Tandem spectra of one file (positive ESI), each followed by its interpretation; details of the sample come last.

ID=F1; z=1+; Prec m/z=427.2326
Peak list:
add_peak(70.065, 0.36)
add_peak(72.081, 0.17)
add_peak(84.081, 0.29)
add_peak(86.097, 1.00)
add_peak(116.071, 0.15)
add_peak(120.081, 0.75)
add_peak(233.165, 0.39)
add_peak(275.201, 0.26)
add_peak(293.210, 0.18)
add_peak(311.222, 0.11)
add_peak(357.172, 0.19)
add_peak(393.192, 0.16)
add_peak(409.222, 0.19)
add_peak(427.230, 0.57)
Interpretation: Neutral losses: H2O to 409.222. Small ions: 116.071 C5H10NO2+, 86.097 C5H12N+, 84.081 C5H10N+, 72.081 C4H10N+, 70.065 C4H8N+. Ranked ion formulas (unconfirmed): C23H31N4O4+, score 0.15. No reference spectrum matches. Retention time: 3.0 min.

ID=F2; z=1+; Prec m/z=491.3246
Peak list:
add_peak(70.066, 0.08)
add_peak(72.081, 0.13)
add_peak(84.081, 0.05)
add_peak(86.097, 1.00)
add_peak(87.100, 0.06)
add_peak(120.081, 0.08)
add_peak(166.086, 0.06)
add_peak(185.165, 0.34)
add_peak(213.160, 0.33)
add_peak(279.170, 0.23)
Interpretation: [M+H]+ of C26H42N4O5; a weak lead is CC(C)CC(N)C(=O)NC(CC(C)C)C(=O)NC(C(=O)NC(Cc1ccccc1)C(=O)O)C(C)C or something close to it. Class: Polypeptides. Estimated probability 0.53. Retention time: 3.0 min.
Peak formulas, by exact mass: 70.066 C4H8N+ | 72.081 C4H10N+ | 84.081 C5H10N+ | 86.097 C5H12N+ | 166.086 C9H12NO2+ | 185.165 C10H21N2O+ | 213.160 C11H21N2O2+ | 279.170 C15H23N2O3+

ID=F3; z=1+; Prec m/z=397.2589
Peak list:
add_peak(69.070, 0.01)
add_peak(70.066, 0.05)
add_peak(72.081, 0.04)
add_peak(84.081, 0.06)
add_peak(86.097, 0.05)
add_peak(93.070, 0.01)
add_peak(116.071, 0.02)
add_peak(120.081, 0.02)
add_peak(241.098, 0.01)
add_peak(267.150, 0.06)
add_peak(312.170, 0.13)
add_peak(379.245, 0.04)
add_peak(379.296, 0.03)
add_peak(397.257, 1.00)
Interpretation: Ranked ion formulas (unconfirmed): C23H33N4O2+, score 0.68. Top candidate: [M+H]+ of C23H32N4O2. Under C23H33N4O2+: fragment formulas: 312.170 C18H22N3O2+, 267.150 C17H19N2O+, 241.098 C14H13N2O2+, 116.071 C5H10NO2+, 93.070 C7H9+, 86.097 C5H12N+, 84.081 C5H10N+, 72.081 C4H10N+, 70.066 C4H8N+, 69.070 C5H9+. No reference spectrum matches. Retention time: 3.2 min.

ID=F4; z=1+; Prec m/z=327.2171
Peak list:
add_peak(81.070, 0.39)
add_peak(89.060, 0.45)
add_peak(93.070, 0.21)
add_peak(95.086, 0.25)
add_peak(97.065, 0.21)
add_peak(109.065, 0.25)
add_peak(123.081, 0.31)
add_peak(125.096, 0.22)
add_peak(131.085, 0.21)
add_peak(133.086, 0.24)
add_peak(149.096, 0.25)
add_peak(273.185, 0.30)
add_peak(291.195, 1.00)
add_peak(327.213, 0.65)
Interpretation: Neutral losses: 2 H2O to 291.195, 3 H2O to 273.185. Small ions: 95.086 C7H11+, 93.070 C7H9+, 89.060 C4H9O2+, 81.070 C6H9+. No confident formula. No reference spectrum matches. Retention time: 3.2 min.

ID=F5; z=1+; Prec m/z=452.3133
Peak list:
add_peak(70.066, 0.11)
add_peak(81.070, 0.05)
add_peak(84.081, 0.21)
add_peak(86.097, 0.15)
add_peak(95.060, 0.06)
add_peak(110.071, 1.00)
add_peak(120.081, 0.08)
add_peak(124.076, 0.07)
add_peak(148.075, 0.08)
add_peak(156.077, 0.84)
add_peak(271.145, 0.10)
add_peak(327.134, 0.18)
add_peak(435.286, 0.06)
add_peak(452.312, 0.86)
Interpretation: Ion C24H42N3O5+, likely [M+H]+ of C24H41N3O5; structure open. Estimated probability 0.77. Retention time: 3.2 min.
Chance of each structure for C24H41N3O5 [M+H]+: O=C(O)CCCCCCCCCCCCCCCCC(=O)NC(Cc1cnc[nH]1)C(=O)O (in silico) 7% | O=C(CCCCCCCC1OC1CCCCCCCCO)NC(Cc1cnc[nH]1)C(=O)O (in silico) 5% | not listed 88%
Peak formulas, by exact mass: 70.066 C4H8N+ | 81.070 C6H9+ | 84.081 C5H10N+ | 86.097 C5H12N+ | 95.060 C5H7N2+ | 110.071 C5H8N3+ | 124.076 C7H10NO+ | 148.075 C9H10NO+ | 156.077 C6H10N3O2+ | 435.286 C24H39N2O5+ (loss of NH3) | 452.312 C24H42N3O5+ precursor

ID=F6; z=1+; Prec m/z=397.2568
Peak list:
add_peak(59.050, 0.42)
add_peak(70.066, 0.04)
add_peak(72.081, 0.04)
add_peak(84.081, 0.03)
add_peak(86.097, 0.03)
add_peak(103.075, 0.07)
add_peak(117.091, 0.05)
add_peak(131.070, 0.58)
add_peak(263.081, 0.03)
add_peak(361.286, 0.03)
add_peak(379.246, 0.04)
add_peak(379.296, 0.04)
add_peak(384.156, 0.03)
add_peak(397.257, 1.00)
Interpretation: Best ion formula, uncertain: C20H38NaO6+. Another ion of the same compound would help confirm this. Estimated probability 0.74. Retention time: 3.3 min.
Peak formulas, by exact mass: 59.050 C3H7O+ | 103.075 C5H11O2+ | 117.091 C6H13O2+ | 131.070 C6H11O3+ | 379.246 C20H36NaO5+ (loss of H2O) | 397.257 C20H38NaO6+ precursor

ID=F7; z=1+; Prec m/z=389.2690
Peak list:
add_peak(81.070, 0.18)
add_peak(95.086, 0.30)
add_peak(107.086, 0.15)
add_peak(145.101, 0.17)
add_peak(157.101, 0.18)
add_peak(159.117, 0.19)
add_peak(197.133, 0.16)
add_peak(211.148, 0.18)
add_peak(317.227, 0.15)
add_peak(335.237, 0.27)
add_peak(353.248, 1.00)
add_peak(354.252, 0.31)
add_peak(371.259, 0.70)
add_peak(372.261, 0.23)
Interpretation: [M+H-2H2O]+ of C24H40O6; probably CC(CCC(=O)O)C1CCC2C3C(O)C(O)C4CC(O)CCC4(C)C3CC(O)C12C or a near isomer. Class: Steroids and steroid derivatives. Estimated probability 0.83. Retention time: 3.4 min.
Chance of each structure: 3beta,7alpha,12alpha-Trihydroxychol-5-en-24-oic Acid, CC(CCC(=O)O)C1CCC2C3C(O)C=C4CC(O)CCC4(C)C3CC(O)C12C as [M+H-H2O]+ 11% | CC(CCC(=O)O)C1CCC2C3C(O)C(O)C4CC(O)CCC4(C)C3CC(O)C12C as [M+H-2H2O]+ 5% | CC(CCC(=O)O)C1CCC2C3C(=O)C(O)C4CC(O)CCC4(C)C3CCC12C as [M+H-H2O]+ 4% | not listed 80%
Peak formulas, by exact mass: 81.070 C6H9+ | 95.086 C7H11+ | 107.086 C8H11+ | 145.101 C11H13+ | 157.101 C12H13+ | 159.117 C12H15+ | 197.133 C15H17+ | 211.148 C16H19+ | 317.227 C24H29+ (loss of H8O4) | 335.237 C24H31O+ (loss of 3 H2O) | 353.248 C24H33O2+ (loss of 2 H2O) | 371.259 C24H35O3+ (loss of H2O)

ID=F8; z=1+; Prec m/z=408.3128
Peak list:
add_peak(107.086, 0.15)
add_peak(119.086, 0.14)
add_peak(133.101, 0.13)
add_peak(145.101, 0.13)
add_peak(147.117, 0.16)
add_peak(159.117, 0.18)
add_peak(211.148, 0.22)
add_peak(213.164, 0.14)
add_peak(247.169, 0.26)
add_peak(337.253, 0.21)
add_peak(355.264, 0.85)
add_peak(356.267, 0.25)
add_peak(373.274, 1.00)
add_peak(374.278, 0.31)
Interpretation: [M+NH4]+ of C24H38O4; a weak lead is 7alpha-hydroxy-3-oxo-5beta-cholan-24-oate, CC(CCC(=O)O)C1CCC2C3C(O)CC4CC(=O)CCC4(C)C3CCC12C or something close to it. Class: Steroids and steroid derivatives. A better scan would help confirm this. Estimated probability 0.64. Retention time: 3.4 min.
Chance of each structure for C24H38O4 [M+NH4]+: Apocholic acid, CC(CCC(=O)O)C1CCC2=C3CCC4CC(O)CCC4(C)C3CC(O)C21C 30% | 7alpha-hydroxy-3-oxo-5beta-cholan-24-oate, CC(CCC(=O)O)C1CCC2C3C(O)CC4CC(=O)CCC4(C)C3CCC12C 10% | not listed 60%
Peak formulas, by exact mass: 107.086 C8H11+ | 119.086 C9H11+ | 133.101 C10H13+ | 145.101 C11H13+ | 147.117 C11H15+ | 159.117 C12H15+ | 211.148 C16H19+ | 213.164 C16H21+ | 247.169 C16H23O2+ | 337.253 C24H33O+ (loss of H9NO3) | 355.264 C24H35O2+ (loss of 2 H2O + NH3) | 373.274 C24H37O3+ (loss of H2O + NH3)

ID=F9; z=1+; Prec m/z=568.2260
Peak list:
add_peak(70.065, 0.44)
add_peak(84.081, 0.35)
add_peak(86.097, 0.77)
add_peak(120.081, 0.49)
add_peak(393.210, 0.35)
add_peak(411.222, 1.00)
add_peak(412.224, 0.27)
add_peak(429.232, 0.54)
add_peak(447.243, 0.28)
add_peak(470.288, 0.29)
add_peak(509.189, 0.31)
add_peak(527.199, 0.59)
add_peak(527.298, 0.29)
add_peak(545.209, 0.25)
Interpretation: Small ions: 86.097 C5H12N+, 84.081 C5H10N+, 70.065 C4H8N+. No confident formula. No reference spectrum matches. Retention time: 3.4 min.

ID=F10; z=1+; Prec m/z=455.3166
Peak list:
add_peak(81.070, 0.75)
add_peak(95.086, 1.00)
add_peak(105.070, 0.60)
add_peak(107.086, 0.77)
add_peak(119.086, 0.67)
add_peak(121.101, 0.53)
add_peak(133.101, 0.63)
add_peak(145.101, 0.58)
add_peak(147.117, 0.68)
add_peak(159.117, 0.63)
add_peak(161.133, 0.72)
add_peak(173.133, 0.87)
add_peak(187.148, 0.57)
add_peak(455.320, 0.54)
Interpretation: Small ions: 173.133 C13H17+, 161.133 C12H17+, 159.117 C12H15+, 147.117 C11H15+, 145.101 C11H13+, 133.101 C10H13+, 121.101 C9H13+, 119.086 C9H11+, 107.086 C8H11+, 105.070 C8H9+, 95.086 C7H11+, 81.070 C6H9+. Ranked ion formulas (unconfirmed): C30H39N4+, score 0.12. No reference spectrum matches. Retention time: 3.5 min.

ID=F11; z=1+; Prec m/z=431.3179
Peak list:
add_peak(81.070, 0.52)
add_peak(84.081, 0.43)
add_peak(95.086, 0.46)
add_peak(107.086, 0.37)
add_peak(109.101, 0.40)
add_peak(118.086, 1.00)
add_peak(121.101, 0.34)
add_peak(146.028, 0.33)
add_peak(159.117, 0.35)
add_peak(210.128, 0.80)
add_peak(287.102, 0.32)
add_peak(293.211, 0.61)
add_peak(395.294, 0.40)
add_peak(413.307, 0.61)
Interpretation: Neutral losses: H2O to 413.307. Small ions: 159.117 C12H15+, 121.101 C9H13+, 118.086 C5H12NO2+, 109.101 C8H13+, 107.086 C8H11+, 95.086 C7H11+, 84.081 C5H10N+, 81.070 C6H9+. No confident formula. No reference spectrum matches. Retention time: 3.6 min.

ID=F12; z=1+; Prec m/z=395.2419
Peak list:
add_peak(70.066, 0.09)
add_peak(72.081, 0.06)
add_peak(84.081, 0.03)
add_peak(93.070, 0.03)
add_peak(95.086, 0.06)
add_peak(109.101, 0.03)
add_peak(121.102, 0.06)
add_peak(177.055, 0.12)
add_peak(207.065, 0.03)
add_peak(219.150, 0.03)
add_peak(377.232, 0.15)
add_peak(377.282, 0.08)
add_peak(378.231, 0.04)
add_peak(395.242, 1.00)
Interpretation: Neutral losses: H2O to 377.232. Small ions: 121.102 C9H13+, 109.101 C8H13+, 95.086 C7H11+, 93.070 C7H9+, 84.081 C5H10N+, 72.081 C4H10N+, 70.066 C4H8N+. No confident formula. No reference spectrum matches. Retention time: 3.7 min.

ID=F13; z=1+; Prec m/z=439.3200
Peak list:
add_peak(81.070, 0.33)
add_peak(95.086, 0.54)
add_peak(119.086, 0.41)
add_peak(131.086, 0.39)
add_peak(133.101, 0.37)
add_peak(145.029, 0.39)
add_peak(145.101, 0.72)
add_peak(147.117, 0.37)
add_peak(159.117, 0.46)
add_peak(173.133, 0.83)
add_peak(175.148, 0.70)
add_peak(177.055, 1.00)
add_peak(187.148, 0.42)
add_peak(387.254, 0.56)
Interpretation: Best ion formula, uncertain: C29H43O3+. Estimated probability 0.59. Retention time: 3.9 min.
Peak formulas, by exact mass: 81.070 C6H9+ | 95.086 C7H11+ | 119.086 C9H11+ | 131.086 C10H11+ | 133.101 C10H13+ | 145.029 C9H5O2+ | 145.101 C11H13+ | 147.117 C11H15+ | 159.117 C12H15+ | 173.133 C13H17+ | 175.148 C13H19+ | 177.055 C10H9O3+ | 187.148 C14H19+

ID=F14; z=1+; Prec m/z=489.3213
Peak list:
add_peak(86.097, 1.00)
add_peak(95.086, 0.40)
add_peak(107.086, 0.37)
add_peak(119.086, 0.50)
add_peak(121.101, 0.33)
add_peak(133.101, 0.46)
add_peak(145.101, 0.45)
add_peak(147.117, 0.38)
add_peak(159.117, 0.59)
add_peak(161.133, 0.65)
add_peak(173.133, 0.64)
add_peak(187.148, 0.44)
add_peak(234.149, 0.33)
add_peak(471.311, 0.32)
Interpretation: Neutral losses: H2O to 471.311. Small ions: 173.133 C13H17+, 161.133 C12H17+, 159.117 C12H15+, 147.117 C11H15+, 145.101 C11H13+, 133.101 C10H13+, 121.101 C9H13+, 119.086 C9H11+, 107.086 C8H11+, 95.086 C7H11+, 86.097 C5H12N+. Ranked ion formulas (unconfirmed): C30H41N4O2+, score 0.10. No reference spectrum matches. Retention time: 3.9 min.

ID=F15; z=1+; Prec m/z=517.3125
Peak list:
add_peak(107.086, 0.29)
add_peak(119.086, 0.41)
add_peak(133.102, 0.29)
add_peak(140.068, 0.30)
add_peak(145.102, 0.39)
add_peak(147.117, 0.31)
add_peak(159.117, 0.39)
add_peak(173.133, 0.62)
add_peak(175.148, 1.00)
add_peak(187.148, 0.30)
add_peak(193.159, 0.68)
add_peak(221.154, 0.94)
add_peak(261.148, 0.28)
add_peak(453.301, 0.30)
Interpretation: Best ion formula, uncertain: C30H45O7+. A better scan would help confirm this. Estimated probability 0.60. Retention time: 3.9 min.
Peak formulas, by exact mass: 107.086 C8H11+ | 119.086 C9H11+ | 133.102 C10H13+ | 145.102 C11H13+ | 147.117 C11H15+ | 159.117 C12H15+ | 173.133 C13H17+ | 175.148 C13H19+ | 187.148 C14H19+ | 193.159 C13H21O+ | 221.154 C14H21O2+ | 261.148 C16H21O3+ | 453.301 C29H41O4+ (loss of CH2O2 + H2O)

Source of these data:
Organism or sample type: Mus musculus
MS platform: Q Exactive
Study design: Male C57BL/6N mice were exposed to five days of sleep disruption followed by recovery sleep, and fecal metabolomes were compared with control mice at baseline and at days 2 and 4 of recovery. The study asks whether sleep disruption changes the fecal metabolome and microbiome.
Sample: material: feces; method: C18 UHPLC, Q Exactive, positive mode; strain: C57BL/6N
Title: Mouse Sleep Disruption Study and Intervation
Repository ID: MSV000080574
